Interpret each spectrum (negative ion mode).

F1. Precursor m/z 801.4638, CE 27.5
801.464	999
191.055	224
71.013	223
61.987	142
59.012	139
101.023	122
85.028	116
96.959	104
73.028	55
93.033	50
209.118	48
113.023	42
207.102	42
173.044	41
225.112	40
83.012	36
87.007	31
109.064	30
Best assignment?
Composition C41H69O15-; not identified further.

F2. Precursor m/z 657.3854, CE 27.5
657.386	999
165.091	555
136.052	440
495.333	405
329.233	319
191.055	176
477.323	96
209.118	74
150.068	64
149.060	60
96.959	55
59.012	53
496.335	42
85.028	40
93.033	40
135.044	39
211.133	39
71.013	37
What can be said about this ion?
Losses from the precursor: C6H10O5 to 495.333, C6H12O6 to 477.323.

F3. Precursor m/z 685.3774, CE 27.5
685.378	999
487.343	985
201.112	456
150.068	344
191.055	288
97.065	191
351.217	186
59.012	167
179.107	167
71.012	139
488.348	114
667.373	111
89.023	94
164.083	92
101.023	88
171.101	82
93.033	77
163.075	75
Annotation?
Unassigned.

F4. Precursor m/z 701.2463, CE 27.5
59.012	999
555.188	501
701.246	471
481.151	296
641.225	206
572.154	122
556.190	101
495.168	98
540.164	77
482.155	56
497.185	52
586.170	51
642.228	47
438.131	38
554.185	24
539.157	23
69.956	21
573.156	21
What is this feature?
Formula candidates: C33H38FN4O12- (score 0.81, explains 94%). If right, neutral C33H39FN4O12, [M-H]-. If C33H38FN4O12-: assigned ions: 586.170 C27H28N3O12-, 572.154 C26H26N3O12-, 555.188 C29H31O11-.

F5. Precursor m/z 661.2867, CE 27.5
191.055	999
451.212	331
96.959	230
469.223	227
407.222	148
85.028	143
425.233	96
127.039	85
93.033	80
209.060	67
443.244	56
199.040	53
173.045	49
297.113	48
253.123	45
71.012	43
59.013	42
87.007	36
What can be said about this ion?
Unassigned.

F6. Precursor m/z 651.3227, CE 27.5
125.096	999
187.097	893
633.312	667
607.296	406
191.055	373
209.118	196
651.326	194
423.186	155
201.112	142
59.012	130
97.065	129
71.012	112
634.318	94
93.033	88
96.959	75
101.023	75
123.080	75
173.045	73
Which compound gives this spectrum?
Formula candidates: C35H47N4O6S- (score 0.11, explains 90%).

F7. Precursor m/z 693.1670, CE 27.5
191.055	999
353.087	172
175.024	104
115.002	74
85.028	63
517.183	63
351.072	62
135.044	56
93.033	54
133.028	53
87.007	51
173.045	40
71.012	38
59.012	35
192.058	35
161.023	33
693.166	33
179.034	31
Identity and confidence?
Ion formula probably C31H33O18-. The call may need more than this one scan.

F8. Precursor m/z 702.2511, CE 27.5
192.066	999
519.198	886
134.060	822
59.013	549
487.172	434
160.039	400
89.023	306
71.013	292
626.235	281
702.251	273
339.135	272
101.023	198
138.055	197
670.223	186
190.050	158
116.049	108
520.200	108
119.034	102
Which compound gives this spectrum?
Likely formula C33H41N3O14 ([M-H]-, ion C33H40N3O14-).
Peaks: 190.050: C10H8NO3-; 487.172: C21H29NO12-•; 519.198: C22H33NO13-•; 626.235: C31H36N3O11-; 702.251: C33H40N3O14- (precursor)

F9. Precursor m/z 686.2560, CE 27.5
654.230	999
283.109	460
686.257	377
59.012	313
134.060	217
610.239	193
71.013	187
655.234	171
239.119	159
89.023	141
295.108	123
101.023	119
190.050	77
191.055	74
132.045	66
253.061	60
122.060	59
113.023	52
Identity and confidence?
Likely formula C33H41N3O13 ([M-H]-, ion C33H40N3O13-).

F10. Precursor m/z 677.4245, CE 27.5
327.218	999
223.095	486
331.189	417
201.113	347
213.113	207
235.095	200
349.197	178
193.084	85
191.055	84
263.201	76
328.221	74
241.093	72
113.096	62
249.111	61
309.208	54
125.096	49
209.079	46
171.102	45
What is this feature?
Not annotated.

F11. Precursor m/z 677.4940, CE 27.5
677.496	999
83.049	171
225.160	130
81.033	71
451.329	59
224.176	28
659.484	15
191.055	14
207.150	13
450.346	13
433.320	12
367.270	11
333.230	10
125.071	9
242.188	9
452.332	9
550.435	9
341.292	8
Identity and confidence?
Ion formula probably C36H65N6O6-.
Peaks: 81.033: C3H3N3-•; 224.176: C10H20N6-•; 225.160: C10H19N5O-•; 242.188: C12H24N3O2-; 433.320: C24H41N4O3-; 450.346: C24H44N5O3-; 451.329: C24H43N4O4-; 550.435: C30H56N5O4-; 677.496: C36H65N6O6- (precursor)

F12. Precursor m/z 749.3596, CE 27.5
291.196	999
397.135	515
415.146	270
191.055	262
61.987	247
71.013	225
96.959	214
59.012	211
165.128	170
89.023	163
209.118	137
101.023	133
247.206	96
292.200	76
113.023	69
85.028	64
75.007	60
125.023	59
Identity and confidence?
Ion formula probably C35H57O17-. The call may need more than this one scan.
Peaks: 291.196: C18H27O3-; 397.135: C15H25O12-; 415.146: C15H27O13-

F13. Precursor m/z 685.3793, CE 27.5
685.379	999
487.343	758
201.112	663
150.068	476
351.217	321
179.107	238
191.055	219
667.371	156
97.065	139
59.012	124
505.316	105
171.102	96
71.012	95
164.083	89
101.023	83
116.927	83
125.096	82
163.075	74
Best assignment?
Losses from the precursor: H2O to 667.371, C6H12O6 to 505.316.

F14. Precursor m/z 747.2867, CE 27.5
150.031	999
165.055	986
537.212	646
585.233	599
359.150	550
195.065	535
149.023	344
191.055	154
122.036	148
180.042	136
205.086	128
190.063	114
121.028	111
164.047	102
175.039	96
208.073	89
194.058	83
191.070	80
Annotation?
Low-mass fragments fit 150.031 C6H4N3O2-, 122.036 C5H4N3O-.

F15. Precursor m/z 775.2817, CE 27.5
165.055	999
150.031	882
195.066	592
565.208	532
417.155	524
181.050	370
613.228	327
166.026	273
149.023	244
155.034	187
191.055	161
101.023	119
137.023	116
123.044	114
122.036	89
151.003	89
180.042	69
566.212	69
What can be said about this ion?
Low-mass fragments fit 166.026 C6H4N3O3-, 150.031 C6H4N3O2-, 122.036 C5H4N3O-.

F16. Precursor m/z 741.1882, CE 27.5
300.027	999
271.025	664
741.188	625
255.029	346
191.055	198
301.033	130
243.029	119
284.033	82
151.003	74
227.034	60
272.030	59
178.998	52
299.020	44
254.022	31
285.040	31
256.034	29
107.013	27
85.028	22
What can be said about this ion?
Composition C32H37O20-; not identified further.

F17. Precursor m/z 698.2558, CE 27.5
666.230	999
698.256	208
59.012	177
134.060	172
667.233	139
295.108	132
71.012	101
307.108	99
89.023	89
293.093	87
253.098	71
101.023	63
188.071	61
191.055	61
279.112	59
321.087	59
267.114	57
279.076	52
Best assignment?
Likely formula C34H41N3O13 ([M-H]-, ion C34H40N3O13-).

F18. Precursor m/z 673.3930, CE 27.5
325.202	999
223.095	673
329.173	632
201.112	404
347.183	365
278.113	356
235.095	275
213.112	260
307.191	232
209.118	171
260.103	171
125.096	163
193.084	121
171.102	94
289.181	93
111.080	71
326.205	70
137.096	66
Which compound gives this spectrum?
Not annotated.

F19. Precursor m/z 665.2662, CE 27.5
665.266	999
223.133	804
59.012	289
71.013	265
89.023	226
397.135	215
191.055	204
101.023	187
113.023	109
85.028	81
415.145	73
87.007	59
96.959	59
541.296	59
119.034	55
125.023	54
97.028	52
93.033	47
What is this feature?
Likely formula C29H46O17 ([M-H]-, ion C29H45O17-).

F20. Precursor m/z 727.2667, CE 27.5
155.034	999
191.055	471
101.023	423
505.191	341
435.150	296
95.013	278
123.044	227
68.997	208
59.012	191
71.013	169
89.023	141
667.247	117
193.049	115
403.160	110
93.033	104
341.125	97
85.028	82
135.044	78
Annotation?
Losses from the precursor: C2H4O2 to 667.247.

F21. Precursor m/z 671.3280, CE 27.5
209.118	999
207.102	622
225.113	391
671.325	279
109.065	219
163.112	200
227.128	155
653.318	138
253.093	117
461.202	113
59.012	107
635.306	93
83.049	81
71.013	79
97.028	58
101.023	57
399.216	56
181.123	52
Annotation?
Losses from the precursor: H2O to 653.318.

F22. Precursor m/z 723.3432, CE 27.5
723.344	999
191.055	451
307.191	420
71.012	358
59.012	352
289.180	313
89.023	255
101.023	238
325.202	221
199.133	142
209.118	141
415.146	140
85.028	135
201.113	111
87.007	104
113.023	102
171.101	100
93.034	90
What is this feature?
Formula candidates: C38H51N4O8S- (score 0.12, explains 97%).

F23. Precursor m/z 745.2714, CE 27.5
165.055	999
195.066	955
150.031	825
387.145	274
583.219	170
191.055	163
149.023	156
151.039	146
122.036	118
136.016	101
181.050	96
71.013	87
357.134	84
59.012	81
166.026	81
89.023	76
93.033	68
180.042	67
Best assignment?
Losses from the precursor: C6H10O5 to 583.219. Low-mass fragments fit 166.026 C6H4N3O3-, 150.031 C6H4N3O2-, 122.036 C5H4N3O-.

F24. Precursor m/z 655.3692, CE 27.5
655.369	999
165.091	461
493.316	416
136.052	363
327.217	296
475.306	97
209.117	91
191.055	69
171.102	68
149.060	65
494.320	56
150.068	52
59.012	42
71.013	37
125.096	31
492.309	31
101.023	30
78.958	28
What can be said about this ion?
Losses from the precursor: C6H10O5 to 493.316, C6H12O6 to 475.306.

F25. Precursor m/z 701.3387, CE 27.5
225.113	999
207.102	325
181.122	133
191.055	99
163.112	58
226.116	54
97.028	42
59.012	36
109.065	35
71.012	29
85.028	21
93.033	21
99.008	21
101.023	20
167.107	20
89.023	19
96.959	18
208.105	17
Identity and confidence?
Not annotated.

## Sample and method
Study organism: Hydrangea macrophylla
Acquired on: Q Exactive
Title: Reference metabolome of Hydrangea macrophylla, several tissues, redundant spectra removed
